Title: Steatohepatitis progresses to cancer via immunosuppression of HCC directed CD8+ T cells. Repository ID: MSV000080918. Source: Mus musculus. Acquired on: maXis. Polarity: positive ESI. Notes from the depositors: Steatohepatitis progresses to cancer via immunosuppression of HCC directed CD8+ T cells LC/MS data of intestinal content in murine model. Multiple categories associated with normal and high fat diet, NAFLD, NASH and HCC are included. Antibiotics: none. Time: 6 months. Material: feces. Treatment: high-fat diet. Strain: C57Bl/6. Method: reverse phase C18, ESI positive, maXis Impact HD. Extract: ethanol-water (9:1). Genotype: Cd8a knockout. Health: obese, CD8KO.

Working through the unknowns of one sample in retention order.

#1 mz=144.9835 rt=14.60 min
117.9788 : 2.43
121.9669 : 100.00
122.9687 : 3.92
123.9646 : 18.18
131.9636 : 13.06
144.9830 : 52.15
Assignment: Reads as inorganic or metal-containing ion. (p = 0.80)

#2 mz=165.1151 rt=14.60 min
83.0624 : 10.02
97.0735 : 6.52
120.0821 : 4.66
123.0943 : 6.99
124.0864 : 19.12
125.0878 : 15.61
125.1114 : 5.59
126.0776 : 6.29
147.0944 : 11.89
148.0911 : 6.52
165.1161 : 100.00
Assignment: The ion is C8H13N4+. A better scan would help confirm this.

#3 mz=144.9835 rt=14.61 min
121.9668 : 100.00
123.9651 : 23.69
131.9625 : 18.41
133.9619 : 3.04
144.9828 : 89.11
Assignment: Tentative composition C5H2N2NaS+. A better scan would help confirm this. Some main peaks are unassigned, so the spectrum may be mixed.
